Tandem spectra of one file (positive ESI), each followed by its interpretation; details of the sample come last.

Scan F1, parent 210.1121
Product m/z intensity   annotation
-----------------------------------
84.0832     9
96.0446     29          C5H6NO+
106.0642    11          C7H8N+
116.0716    14
119.0160    13
128.9972    11
131.0848    9           C10H11+ loss of CH5NO3
133.1038    10
140.0732    10
148.1126    100         C10H14N+ loss of CH2O3
149.1163    16
151.0710    12
165.1408    27
181.0504    15
188.0561    11
188.1082    11
198.0700    10
210.1144    22          C11H16NO3+ precursor
Best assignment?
Ion C11H16NO3+, likely [M+H]+ of C11H15NO3; structure open. (p = 0.83). tR 1.1 min.

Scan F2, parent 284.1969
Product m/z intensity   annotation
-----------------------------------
109.0608    4           C2H9N2O3+
116.0718    5
121.0296    6
123.0421    17          C5H5N3O+•
133.1006    5           C10H13+
156.0126    13
169.1340    5           C9H17N2O+
171.1575    4
185.0930    9
207.0994    5
225.1095    5
238.1916    11          C13H24N3O+ loss of CH2O2
267.1713    100         C14H23N2O3+ loss of NH3
268.1754    7
284.1978    27          C14H26N3O3+ precursor
Which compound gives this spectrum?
Best ion formula, uncertain: C14H26N3O3+. (p = 0.59). tR 2.7 min.

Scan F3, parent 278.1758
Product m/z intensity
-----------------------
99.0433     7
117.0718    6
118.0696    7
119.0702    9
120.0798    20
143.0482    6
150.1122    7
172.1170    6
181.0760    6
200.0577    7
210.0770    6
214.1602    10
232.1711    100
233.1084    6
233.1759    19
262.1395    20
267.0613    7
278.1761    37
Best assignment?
Best ion formula, uncertain: C16H24NO3+. tR 3.3 min.

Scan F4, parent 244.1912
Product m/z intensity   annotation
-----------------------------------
86.0967     5           C5H12N+
135.1172    5           C10H15+
163.1150    4
167.1078    5
180.1752    7           C12H22N+ loss of CH2O2 + H2O
181.1221    8           C11H17O2+ loss of C2H9NO
198.1852    100         C12H24NO+ loss of CH2O2
199.1885    19
209.1169    7
225.1585    5
227.1325    6
227.1467    5
244.1915    61          C13H26NO3+ precursor
Which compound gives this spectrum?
Ion C13H26NO3+, likely [M+H]+ of C13H25NO3; structure open. Likely class: Carboxylic acids and derivatives. (p = 0.82). tR 2.9 min.

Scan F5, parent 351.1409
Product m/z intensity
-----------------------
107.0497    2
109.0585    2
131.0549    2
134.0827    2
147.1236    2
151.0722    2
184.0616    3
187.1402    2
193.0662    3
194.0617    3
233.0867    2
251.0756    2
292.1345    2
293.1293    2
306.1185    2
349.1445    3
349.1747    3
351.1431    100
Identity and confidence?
Best ion formula, uncertain: C16H24NaO7+. This ion alone may not settle the call. tR 2.3 min.

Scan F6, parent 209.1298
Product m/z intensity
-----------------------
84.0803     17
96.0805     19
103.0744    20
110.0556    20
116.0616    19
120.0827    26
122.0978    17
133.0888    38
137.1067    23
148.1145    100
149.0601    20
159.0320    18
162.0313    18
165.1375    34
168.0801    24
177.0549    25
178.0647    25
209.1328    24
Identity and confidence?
By mass alone: 137.1067 C8H13N2+, 96.0805 C6H10N+, 84.0803 C5H10N+. Commonly read as 84.0803 (lysine or pipecolate immonium), though other structures fit. tR 0.9 min.

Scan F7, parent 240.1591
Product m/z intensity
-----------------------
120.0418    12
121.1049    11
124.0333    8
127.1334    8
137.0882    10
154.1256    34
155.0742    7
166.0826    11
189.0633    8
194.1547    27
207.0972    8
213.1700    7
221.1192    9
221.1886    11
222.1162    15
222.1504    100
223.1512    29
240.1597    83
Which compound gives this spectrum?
Best ion formula, uncertain: C13H22NO3+. tR 4.1 min.

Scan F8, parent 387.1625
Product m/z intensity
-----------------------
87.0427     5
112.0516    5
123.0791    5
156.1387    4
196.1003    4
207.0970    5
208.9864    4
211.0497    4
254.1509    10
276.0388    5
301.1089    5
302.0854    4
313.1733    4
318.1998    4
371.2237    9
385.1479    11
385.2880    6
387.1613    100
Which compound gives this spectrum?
By mass alone: 156.1387 C9H18NO+. tR 1.7 min.

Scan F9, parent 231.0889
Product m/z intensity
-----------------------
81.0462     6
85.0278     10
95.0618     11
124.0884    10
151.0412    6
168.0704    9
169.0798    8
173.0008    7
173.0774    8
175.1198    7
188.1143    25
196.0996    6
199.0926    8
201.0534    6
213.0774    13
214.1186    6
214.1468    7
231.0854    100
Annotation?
Neutral losses: H2O to 213.0774. By mass alone: 85.0278 C4H5O2+. tR 0.6 min.

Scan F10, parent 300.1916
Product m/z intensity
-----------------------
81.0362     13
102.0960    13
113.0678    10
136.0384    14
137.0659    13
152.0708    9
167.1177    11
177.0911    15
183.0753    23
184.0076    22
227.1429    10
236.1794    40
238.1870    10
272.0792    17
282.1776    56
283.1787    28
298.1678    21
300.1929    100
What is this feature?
By mass alone: 152.0708 C8H10NO2+. tR 2.5 min.

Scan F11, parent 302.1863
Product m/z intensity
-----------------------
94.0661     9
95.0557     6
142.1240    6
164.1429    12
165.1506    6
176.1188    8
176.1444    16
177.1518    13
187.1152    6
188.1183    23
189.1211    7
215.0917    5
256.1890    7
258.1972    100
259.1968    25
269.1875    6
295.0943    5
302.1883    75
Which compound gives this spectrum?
Neutral losses: CO2 to 258.1972. By mass alone: 164.1429 C11H18N+. Formula candidates: C17H24N3O2+, score 0.47. tR 3.4 min.

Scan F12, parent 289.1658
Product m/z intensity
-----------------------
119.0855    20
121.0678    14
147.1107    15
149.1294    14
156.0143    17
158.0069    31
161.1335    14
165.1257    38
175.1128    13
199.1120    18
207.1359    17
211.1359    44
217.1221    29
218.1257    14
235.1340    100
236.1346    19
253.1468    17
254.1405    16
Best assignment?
Best ion formula, uncertain: C14H25O6+. A better scan would help confirm this. tR 2.5 min.

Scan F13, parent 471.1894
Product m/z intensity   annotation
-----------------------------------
160.0919    9
251.1240    15          C9H19N2O6+
253.0895    13
254.0730    12
255.1146    17
266.1617    13
273.0901    13          C11H17N2O4S+
278.1487    20
281.0497    10          C8H10N4NaO6+
283.1477    26
285.1158    14
285.1673    16
387.1759    10
407.1939    36
408.1989    22          C17H29N4NaO6+•
453.1723    10
469.1987    16
471.1907    100         C18H32N4NaO7S+ precursor
What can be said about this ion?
Best ion formula, uncertain: C18H32N4NaO7S+. A better scan would help confirm this. (p = 0.76). tR 1.8 min.

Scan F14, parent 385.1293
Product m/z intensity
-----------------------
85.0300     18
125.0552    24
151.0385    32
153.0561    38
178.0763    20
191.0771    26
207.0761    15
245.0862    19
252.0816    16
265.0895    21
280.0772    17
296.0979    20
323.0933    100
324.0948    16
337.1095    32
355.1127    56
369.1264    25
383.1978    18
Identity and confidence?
Best ion formula, uncertain: C21H21O7+. A better scan would help confirm this. Some main peaks are unassigned, so the spectrum may be mixed. tR 3.7 min.

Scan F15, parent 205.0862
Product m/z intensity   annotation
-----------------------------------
115.0543    23          C9H7+ loss of C3H6O3
116.0584    13
117.0726    29
131.0513    7
145.0656    44          C10H9O+ loss of C2H4O2
147.0543    8
149.0208    6
152.0824    7
155.0608    16
158.9790    7
161.0612    11
173.0599    100         C11H9O2+ loss of CH4O
175.0666    7
177.0549    9           C10H9O3+ loss of C2H4
183.0182    11
190.0597    43
191.0650    7
205.0866    45          C12H13O3+ precursor
Identity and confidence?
Composition C12H13O3+; not identified further. A better scan would help confirm this. (p = 0.98). tR 3.5 min.

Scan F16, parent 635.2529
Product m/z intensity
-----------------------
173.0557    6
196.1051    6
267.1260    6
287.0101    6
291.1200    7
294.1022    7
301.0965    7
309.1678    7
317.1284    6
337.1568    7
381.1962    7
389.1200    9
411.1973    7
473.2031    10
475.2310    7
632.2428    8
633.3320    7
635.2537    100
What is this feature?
Composition C26H44NaO16+; not identified further. This ion alone may not settle the call. tR 2.6 min.

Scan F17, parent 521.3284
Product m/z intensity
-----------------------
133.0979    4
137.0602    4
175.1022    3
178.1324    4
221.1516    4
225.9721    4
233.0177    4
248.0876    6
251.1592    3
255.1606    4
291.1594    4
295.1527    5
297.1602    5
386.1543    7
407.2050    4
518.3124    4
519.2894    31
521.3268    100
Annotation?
By mass alone: 137.0602 C8H9O2+. tR 3.8 min.

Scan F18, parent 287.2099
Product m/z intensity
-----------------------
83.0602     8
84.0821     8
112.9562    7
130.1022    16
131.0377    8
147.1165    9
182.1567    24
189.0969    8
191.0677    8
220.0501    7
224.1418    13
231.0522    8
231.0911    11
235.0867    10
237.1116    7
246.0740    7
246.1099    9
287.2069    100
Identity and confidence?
By mass alone: 147.1165 C11H15+, 83.0602 C4H7N2+. tR 1.2 min.

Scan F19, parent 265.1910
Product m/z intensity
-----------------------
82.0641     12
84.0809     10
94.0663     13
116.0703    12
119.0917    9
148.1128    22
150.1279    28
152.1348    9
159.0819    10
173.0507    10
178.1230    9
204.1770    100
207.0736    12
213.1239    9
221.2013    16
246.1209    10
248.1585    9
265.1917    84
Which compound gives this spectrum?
Best ion formula, uncertain: C15H25N2O2+. tR 3.6 min.

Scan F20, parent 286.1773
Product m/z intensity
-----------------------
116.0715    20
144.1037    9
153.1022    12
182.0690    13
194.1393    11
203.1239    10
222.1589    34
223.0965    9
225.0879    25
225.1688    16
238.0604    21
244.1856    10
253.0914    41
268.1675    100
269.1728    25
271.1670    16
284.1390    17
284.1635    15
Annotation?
Best ion formula, uncertain: C16H25NNaO2+. tR 1.8 min.

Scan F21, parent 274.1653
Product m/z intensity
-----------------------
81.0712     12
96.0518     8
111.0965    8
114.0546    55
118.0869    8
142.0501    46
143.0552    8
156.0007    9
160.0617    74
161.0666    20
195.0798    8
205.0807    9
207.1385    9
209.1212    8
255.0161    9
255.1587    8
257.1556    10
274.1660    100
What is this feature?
By mass alone: 160.0617 C7H6N5+, 142.0501 C6H8NO3+, 118.0869 C5H12NO2+, 114.0546 C5H8NO2+. tR 2.3 min.

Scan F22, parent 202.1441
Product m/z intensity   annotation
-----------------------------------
86.0590     100         C4H8NO+
87.0443     5           C4H7O2+
99.0830     10
104.0722    44
126.0426    8
128.0545    9
130.0173    6
136.0253    9
140.1067    7           C8H14NO+ loss of C2H6O2
143.1082    6
145.1024    7
165.1269    6
175.0577    7
175.0822    8
178.9718    7
184.1372    7
185.1175    10          C10H17O3+ loss of NH3
202.1435    60          C10H20NO3+ precursor
What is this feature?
Ion C10H20NO3+, likely [M+H]+ of C10H19NO3; structure open. A better scan would help confirm this. (p = 0.78). tR 2.8 min.

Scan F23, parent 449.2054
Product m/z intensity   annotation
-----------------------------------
86.0975     28
166.0523    100
171.0760    11          C7H11N2O3+
171.1138    12
239.0847    11          C11H15N2O2S+
251.1293    19          C15H15N4+
252.1300    13          C13H20N2OS+•
256.1642    15
265.1245    14
271.1233    13
284.1621    74
285.0163    17
285.1676    18
287.0187    12
336.1557    48          C16H22N3O5+
431.1976    27          C18H31N4O6S+ loss of H2O
436.4986    12
446.1979    13
Annotation?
Ion C18H33N4O7S+, likely [M+H]+ of C18H32N4O7S; structure open. Likely class: Polypeptides. A better scan would help confirm this. (p = 0.80). tR 1.8 min.

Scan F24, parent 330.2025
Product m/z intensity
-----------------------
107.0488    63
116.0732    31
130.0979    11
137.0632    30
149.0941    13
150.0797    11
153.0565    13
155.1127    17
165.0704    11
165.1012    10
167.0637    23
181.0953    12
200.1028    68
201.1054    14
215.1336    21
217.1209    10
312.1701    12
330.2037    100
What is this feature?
Unknown. tR 2.0 min.

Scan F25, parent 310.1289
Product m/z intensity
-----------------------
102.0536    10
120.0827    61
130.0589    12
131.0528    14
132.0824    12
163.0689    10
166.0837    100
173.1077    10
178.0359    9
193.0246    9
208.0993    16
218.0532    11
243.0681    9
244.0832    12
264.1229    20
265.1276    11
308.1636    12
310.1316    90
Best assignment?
Neutral losses: CH2O2 to 264.1229. By mass alone: 173.1077 C11H13N2+. tR 0.5 min.
